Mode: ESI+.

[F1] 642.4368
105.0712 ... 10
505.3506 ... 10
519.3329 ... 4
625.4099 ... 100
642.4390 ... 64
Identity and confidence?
Ion formula probably C38H60NO7+. Confidence 0.51. It comes off at 4.9 min.
Chance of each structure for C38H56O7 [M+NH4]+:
- CCCCCCCCCCCCCCCC(=O)OCC(O)C1OC(c2ccc(C)cc2)OC2COC(c3ccc(C)cc3)OC21 (in silico) 10%
- not listed 90%
Fragment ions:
- m/z 642.4390 C38H60NO7+ (precursor)
- m/z 625.4099 C38H57O7+ loss of NH3
- m/z 519.3329 C30H47O7+ loss of C8H13N
- m/z 505.3506 C30H49O6+ loss of C8H11NO

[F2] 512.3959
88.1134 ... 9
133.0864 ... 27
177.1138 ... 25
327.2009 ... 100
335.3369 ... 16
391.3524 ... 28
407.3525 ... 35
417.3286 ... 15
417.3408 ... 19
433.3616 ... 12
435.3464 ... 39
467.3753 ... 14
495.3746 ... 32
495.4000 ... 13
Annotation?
Composition C29H54NO6+; not identified further. A better scan would help confirm this. It comes off at 5.0 min.

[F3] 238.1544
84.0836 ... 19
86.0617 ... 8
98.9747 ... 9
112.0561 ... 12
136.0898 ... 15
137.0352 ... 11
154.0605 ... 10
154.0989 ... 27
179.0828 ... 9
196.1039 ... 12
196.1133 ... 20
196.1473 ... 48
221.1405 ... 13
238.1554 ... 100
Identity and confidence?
Ion formula probably C12H20N3O2+. A better scan would help confirm this. It comes off at 5.2 min.

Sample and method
Run type: pooled QC
Method: reversed-phase LC-MS, positive mode, QTOF
Study: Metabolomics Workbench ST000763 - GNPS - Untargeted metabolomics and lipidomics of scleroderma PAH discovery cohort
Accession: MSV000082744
